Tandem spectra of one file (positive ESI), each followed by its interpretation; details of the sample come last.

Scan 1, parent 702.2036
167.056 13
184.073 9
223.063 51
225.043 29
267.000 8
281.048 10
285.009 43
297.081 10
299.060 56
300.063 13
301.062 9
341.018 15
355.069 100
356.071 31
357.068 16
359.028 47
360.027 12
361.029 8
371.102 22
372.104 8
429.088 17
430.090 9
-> Reads as siloxane background ion. Retention 754 s.

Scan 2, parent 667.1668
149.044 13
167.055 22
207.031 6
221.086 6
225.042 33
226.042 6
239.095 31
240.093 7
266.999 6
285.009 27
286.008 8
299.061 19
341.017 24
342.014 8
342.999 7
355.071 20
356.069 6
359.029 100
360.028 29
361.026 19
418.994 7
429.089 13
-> Reads as siloxane background ion. Retention 756 s.

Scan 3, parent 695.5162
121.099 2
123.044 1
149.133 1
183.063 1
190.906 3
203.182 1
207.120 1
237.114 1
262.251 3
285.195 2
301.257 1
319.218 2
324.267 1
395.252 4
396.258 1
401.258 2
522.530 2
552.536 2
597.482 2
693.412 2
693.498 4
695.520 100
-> Ion formula probably C42H72NaO6+. This scan alone may not settle the call. Retention 765 s.

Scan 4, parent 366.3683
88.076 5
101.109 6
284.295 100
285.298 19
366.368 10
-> [M+H]+ of C24H47NO; a weak lead is N-cyclohexyloctadecanamide, CCCCCCCCCCCCCCCCCC(=O)NC1CCCCC1 or something close to it. Retention 772 s.
Peak formulas, by exact mass: 88.076 C4H10NO+; 284.295 C18H38NO+ (loss of C6H10)
Structure candidates for C24H47NO [M+H]+, most likely first: N-cyclohexyloctadecanamide, CCCCCCCCCCCCCCCCCC(=O)NC1CCCCC1 (0.50); other (0.50)

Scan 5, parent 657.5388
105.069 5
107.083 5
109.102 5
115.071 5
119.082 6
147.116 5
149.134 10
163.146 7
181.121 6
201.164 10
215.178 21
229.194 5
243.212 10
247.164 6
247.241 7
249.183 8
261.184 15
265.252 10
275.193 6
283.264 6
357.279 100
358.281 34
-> Ion formula probably C42H73O5+. The call may need more than this one scan. Retention 773 s.
Peak formulas, by exact mass: 105.069 C8H9+; 109.102 C8H13+; 147.116 C11H15+; 149.134 C11H17+; 181.121 C11H17O2+; 201.164 C15H21+; 215.178 C16H23+; 229.194 C17H25+; 243.212 C18H27+; 247.241 C18H31+; 249.183 C16H25O2+; 261.184 C17H25O2+; 265.252 C18H33O+; 283.264 C18H35O2+; 357.279 C24H37O2+
Structure candidates for C42H72O5 [M+H]+, most likely first: CCCCCCCCC=CCCCCCCCC(=O)OC1CCC2(C)C(CCC3C2CC(O)C2(C)C(C(C)CCC(=O)O)CCC32)C1 (0.15); CCCCCCCCC=CCCCCCCCC(=O)OC1CCC2(C)C(C1)CC(O)C1C2CCC2(C)C(C(C)CCC(=O)O)CCC12 (in silico) (0.04); other (0.81)

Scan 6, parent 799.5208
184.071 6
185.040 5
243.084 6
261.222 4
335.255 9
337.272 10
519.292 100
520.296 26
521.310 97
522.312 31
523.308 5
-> Ion formula probably C45H77NaO8P+. Another ion of the same compound would help confirm this. Retention 808 s.

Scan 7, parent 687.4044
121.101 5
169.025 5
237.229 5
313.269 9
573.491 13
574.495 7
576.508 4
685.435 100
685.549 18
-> Ion formula probably C44H56NaO5+. Another ion of the same compound would help confirm this. Retention 817 s.

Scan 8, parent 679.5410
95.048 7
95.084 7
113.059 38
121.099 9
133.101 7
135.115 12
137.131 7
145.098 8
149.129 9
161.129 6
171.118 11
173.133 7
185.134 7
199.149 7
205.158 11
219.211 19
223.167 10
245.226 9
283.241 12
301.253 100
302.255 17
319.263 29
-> Probably PE-Cer 34:0;O3, C36H75N2O7P, as [M+H]+. This scan alone may not settle the call. Retention 827 s.
Peak formulas, by exact mass: 95.048 C6H7O+; 95.084 C7H11+; 113.059 C6H9O2+; 133.101 C10H13+; 137.131 C10H17+; 145.098 C6H13N2O2+; 149.129 C6H17N2O2+; 161.129 C7H17N2O2+; 171.118 C13H15+; 173.133 C13H17+; 185.134 C14H17+; 199.149 C15H19+; 205.158 C14H21O+; 219.211 C16H27+; 245.226 C18H29+; 301.253 C21H33O+; 319.263 C21H35O2+

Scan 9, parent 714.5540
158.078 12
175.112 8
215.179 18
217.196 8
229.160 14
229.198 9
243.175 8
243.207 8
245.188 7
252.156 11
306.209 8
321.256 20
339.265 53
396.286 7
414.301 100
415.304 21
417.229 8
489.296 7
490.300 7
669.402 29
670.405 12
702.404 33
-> Ion formula probably C40H76NO9+. This scan alone may not settle the call. Retention 831 s.
Peak formulas, by exact mass: 175.112 C12H15O+; 215.179 C16H23+; 217.196 C16H25+; 229.160 C16H21O+; 243.175 C17H23O+; 245.188 C17H25O+; 306.209 C18H28NO3+; 321.256 C24H33+; 339.265 C24H35O+; 490.300 C24H44NO9+

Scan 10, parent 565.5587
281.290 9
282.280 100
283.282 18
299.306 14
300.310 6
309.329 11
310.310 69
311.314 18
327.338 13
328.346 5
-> [M+H]+ of C36H72N2O2; a weak lead is N-[2-(hexadecanoylamino)ethyl]octadecanamide, CCCCCCCCCCCCCCCCCC(=O)NCCNC(=O)CCCCCCCCCCCCCCC or something close to it. Retention 843 s.
Peak formulas, by exact mass: 282.280 C18H36NO+; 299.306 C18H39N2O+; 309.329 C20H41N2+; 310.310 C20H40NO+; 327.338 C20H43N2O+
Structure candidates for C36H72N2O2 [M+H]+, most likely first: N-[2-(hexadecanoylamino)ethyl]octadecanamide, CCCCCCCCCCCCCCCCCC(=O)NCCNC(=O)CCCCCCCCCCCCCCC (0.43); other (0.57)

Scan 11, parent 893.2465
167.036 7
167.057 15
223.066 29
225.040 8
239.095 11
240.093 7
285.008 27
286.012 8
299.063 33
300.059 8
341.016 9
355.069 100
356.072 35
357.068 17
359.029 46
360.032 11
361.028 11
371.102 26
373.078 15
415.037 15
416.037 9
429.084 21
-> Reads as siloxane background ion. Retention 860 s.

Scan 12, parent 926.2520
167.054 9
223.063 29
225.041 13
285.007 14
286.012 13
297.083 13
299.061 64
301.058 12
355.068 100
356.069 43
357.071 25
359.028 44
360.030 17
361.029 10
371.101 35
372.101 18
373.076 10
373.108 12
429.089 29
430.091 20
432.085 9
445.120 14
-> Reads as siloxane background ion. Retention 904 s.

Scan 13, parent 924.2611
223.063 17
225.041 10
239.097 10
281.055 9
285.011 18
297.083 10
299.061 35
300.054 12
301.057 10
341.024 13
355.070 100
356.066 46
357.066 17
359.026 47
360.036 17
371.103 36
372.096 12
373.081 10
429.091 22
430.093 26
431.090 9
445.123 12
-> Reads as siloxane background ion. Retention 904 s.

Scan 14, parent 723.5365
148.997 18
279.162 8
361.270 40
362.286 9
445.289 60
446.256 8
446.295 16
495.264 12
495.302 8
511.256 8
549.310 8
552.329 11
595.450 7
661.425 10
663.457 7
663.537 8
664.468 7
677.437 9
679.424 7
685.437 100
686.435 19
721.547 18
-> Ion formula probably C40H76NaO9+. Another ion of the same compound would help confirm this. Retention 905 s.

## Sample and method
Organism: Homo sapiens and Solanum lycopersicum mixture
MS platform: maXis
Preparation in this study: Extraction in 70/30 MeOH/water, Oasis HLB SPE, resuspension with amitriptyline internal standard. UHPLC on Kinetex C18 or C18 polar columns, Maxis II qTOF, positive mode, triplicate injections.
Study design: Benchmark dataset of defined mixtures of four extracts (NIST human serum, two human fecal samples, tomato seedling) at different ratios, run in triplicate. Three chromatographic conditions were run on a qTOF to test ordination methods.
Extract: 70/30 methanol/water, SPE Oasis HLB
Material: mixture of human serum (NIST SRM 1950), human fecal extracts and tomato seedling extract
Serum percent: 0
Data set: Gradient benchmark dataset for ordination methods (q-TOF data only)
